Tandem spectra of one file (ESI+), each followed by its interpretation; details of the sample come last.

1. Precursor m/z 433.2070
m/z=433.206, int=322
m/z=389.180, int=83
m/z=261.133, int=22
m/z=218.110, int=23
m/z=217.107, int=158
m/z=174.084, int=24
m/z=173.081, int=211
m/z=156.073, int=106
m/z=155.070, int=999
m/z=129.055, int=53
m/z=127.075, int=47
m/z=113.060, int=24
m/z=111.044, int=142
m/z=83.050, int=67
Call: [M+H]+ of C20H32O10; best candidate, uncertain: 1,4,7,14,17,20-hexaoxacyclohexacosane-8,13,21,26-tetrone, O=C1CCCCC(=O)OCCOCCOC(=O)CCCCC(=O)OCCOCCO1. RT 67 s.
Chance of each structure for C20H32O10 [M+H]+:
67% 1,4,7,14,17,20-hexaoxacyclohexacosane-8,13,21,26-tetrone, O=C1CCCCC(=O)OCCOCCOC(=O)CCCCC(=O)OCCOCCO1
33% other
Annotated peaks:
83.050 C5H7O+
111.044 C6H7O2+
127.075 C7H11O2+
129.055 C6H9O3+
217.107 C10H17O5+
389.180 C18H29O9+
433.206 precursor

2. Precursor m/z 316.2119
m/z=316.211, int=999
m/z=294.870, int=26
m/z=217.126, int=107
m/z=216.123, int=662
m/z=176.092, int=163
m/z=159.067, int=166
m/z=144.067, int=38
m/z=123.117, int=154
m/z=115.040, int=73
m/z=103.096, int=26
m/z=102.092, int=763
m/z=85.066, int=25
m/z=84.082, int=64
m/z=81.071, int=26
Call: [M+H]+ of C16H29NO5; best candidate, uncertain: COC(=O)CCC(=O)OCCN1C(C)(C)CC(O)CC1(C)C. RT 68 s.
Chance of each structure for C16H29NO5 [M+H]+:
62% COC(=O)CCC(=O)OCCN1C(C)(C)CC(O)CC1(C)C
7% C=C(CC(=O)OC)OOCCN1C(C)(C)CC(O)CC1(C)C
5% COC(=O)CCC(=O)OCCN1C(C)(C)CCC(O)C1(C)C
26% other
Annotated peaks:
102.092 C5H12NO+
123.117 C9H15+
144.067 C6H10NO3+
176.092 C7H14NO4+
216.123 C10H18NO4+
316.211 precursor

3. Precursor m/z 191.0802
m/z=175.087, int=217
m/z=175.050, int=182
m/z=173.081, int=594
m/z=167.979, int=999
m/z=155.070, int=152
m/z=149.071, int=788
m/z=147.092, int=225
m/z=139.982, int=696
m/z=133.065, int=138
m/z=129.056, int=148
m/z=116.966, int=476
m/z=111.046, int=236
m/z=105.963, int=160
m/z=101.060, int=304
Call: Mass differences fit C2H2O to 149.071, CO2 to 147.092. Fragments with one fitting formula: 147.092 C9H11N2+. Formula: undetermined. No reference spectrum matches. RT 68 s.

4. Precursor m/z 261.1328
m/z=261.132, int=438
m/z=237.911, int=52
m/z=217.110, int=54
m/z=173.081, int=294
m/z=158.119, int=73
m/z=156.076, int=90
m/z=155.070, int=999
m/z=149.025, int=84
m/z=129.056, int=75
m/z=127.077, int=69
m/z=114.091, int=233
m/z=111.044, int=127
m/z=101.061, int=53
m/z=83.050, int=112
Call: Likely magnesium adduct ion: MgC12H19N3O2+. RT 67 s.

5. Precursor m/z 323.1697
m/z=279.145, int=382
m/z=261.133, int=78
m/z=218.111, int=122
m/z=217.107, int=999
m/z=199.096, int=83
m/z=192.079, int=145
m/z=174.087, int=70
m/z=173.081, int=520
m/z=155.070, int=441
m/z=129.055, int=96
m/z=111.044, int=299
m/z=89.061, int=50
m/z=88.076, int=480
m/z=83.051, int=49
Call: Best ion formula, uncertain: C14H27O8+. RT 68 s.
Annotated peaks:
111.044 C6H7O2+
129.055 C6H9O3+
192.079 C11H12O3+•
217.107 C10H17O5+
261.133 C12H21O6+
279.145 C12H23O7+

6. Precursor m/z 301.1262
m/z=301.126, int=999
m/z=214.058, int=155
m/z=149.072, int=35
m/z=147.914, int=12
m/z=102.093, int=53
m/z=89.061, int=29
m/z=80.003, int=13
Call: Likely formula C13H18N4O3 ([M+Na]+, ion C13H18N4NaO3+). This ion alone may not settle the call. RT 67 s.
Annotated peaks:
149.072 C8H9N2O+
214.058 C9H9N3NaO2+
301.126 precursor

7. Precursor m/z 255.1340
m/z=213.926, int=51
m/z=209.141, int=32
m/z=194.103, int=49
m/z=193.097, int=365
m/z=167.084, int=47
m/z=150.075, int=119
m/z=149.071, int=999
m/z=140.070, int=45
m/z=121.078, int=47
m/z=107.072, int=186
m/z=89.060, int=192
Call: Tentatively Cc1ccc(NC(=O)OCCOCCO)cc1N or a related isomer (C12H18N2O4, [M+H]+). RT 67 s.
Chance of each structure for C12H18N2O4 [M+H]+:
39% Cc1ccc(NC(=O)OCCOCCO)cc1N
21% Cc1ccc(N)cc1NC(=O)OCCOCCO
15% Cc1c(N)cccc1NC(=O)OCCOCCO
25% other
Annotated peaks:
89.060 C4H9O2+
140.070 C7H10NO2+
149.071 C8H9N2O+
193.097 C10H13N2O2+

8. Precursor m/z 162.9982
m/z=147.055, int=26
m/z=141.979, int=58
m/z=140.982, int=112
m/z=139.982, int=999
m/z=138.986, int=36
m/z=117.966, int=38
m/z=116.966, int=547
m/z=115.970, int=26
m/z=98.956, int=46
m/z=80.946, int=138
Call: Reads as inorganic or metal-containing ion. RT 68 s.

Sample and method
Sample origin: Homo sapiens
Acquired on: Q Exactive
Preparation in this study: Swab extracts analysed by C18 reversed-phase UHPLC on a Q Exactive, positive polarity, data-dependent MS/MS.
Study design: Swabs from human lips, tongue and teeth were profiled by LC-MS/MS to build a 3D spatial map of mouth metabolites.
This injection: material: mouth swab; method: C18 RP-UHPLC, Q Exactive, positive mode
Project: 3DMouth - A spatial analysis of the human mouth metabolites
Keywords: Human, Swab, Mouth, Teeth
Repository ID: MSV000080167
